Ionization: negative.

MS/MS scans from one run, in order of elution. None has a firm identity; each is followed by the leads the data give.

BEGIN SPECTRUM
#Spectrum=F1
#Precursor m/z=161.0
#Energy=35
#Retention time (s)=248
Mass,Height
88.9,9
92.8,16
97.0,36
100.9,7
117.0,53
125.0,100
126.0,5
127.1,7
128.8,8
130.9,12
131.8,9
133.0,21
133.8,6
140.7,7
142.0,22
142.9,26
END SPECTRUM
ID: Tentative composition C6H3Cl2O-. This spectrum alone may not be enough to confirm it.

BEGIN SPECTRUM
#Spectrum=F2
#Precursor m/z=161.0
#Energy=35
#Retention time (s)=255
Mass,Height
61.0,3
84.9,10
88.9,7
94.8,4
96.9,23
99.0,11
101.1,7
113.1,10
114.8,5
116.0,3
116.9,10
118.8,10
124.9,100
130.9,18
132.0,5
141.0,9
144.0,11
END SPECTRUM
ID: Tentative composition C6H3Cl2O-. This spectrum alone may not be enough to confirm it.

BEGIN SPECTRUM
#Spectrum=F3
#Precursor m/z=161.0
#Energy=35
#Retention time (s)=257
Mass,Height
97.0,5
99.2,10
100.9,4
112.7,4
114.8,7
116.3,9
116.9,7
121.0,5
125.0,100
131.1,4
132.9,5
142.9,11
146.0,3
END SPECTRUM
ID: Tentative composition C6H3Cl2O-. This spectrum alone may not be enough to confirm it.

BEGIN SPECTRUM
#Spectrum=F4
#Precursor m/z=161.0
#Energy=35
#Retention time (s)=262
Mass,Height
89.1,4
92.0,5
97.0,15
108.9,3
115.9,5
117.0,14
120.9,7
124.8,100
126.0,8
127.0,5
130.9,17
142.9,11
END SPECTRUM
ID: Tentative composition C6H3Cl2O-. This spectrum alone may not be enough to confirm it.

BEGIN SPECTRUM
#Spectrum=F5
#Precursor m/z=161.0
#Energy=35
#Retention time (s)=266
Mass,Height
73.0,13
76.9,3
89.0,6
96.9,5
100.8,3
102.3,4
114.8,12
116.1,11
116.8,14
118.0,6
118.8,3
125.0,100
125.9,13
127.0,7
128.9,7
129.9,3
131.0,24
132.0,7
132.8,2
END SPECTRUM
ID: Tentative composition C6H3Cl2O-. This spectrum alone may not be enough to confirm it.

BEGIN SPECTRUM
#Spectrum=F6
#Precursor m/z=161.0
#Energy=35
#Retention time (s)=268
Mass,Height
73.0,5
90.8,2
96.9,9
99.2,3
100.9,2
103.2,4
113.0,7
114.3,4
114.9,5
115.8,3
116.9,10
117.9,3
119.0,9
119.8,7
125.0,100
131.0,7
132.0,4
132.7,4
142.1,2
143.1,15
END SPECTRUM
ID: Tentative composition C6H3Cl2O-. This spectrum alone may not be enough to confirm it.

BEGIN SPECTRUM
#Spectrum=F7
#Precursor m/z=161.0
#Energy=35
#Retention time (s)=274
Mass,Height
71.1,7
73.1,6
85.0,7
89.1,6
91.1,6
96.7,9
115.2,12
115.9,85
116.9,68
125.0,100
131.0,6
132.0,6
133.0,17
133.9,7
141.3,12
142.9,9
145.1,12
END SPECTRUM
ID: Tentative composition C6H3Cl2O-. This spectrum alone may not be enough to confirm it.

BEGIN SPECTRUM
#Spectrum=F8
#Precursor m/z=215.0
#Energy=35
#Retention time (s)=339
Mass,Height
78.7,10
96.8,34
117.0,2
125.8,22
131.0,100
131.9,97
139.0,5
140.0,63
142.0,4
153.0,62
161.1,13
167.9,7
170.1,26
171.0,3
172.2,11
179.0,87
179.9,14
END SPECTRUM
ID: Tentative composition C5H12O7P-. This spectrum alone may not be enough to confirm it.

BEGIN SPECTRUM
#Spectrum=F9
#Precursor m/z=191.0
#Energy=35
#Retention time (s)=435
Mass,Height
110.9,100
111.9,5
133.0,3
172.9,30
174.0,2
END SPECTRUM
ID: Tentative composition C6H7O7-. This spectrum alone may not be enough to confirm it.

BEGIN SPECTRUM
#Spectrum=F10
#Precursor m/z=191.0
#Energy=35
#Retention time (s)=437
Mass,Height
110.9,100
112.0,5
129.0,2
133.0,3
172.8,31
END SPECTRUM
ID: Tentative composition C6H7O7-. This spectrum alone may not be enough to confirm it.

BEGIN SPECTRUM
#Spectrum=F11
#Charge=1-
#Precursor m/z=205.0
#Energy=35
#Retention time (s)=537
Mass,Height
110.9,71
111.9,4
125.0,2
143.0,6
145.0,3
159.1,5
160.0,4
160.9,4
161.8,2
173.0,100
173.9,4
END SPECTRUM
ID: Tentative composition C7H9O7-. This spectrum alone may not be enough to confirm it.

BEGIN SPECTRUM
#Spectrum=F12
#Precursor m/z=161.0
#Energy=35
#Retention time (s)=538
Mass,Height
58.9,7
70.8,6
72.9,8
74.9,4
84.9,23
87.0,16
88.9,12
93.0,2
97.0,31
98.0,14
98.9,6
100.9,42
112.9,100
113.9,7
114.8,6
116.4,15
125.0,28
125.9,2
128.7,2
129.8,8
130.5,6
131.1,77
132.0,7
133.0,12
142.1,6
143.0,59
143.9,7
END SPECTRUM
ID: Tentative composition C6H3Cl2O-. This spectrum alone may not be enough to confirm it.

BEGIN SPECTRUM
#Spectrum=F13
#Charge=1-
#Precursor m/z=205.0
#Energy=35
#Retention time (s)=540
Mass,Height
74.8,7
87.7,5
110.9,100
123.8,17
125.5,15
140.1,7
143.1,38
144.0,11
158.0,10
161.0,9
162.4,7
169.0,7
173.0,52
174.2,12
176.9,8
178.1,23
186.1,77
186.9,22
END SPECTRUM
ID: Tentative composition C7H9O7-. This spectrum alone may not be enough to confirm it.

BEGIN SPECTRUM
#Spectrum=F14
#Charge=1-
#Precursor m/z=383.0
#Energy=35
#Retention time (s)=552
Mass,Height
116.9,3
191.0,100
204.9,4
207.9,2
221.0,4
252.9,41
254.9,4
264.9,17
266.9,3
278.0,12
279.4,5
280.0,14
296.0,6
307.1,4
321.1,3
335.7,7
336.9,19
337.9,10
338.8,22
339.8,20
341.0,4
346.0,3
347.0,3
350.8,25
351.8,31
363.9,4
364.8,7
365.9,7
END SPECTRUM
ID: Tentative composition C12H15O14-. This spectrum alone may not be enough to confirm it.

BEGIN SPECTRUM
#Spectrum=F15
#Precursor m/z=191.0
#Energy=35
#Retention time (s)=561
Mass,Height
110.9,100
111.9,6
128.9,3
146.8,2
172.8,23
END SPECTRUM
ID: Tentative composition C6H7O7-. This spectrum alone may not be enough to confirm it.

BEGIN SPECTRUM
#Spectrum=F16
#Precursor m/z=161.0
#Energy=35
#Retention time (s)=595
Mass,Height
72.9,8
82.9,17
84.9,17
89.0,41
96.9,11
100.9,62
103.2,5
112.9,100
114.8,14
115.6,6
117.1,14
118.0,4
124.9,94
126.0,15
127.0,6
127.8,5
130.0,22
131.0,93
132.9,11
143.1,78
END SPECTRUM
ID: Tentative composition C6H3Cl2O-. This spectrum alone may not be enough to confirm it.

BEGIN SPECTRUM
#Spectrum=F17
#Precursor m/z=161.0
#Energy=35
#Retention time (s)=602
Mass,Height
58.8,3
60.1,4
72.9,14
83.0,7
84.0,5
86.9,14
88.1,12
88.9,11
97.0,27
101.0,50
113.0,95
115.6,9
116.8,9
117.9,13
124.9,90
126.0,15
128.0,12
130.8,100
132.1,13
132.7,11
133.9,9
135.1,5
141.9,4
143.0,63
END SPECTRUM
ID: Tentative composition C6H3Cl2O-. This spectrum alone may not be enough to confirm it.

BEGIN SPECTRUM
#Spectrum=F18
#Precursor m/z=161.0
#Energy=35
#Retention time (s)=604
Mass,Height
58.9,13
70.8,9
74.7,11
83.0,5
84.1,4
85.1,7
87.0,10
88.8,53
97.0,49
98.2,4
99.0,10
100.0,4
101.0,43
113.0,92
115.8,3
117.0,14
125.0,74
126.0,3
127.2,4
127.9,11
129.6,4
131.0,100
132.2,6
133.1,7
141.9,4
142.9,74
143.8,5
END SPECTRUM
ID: Tentative composition C6H3Cl2O-. This spectrum alone may not be enough to confirm it.

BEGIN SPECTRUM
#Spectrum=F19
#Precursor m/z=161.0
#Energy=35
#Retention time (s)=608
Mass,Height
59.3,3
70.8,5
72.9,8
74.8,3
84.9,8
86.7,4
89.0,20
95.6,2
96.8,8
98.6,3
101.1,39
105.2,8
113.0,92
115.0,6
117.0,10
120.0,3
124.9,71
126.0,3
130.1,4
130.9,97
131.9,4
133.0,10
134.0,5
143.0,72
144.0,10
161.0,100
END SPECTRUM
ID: Tentative composition C6H3Cl2O-. This spectrum alone may not be enough to confirm it.
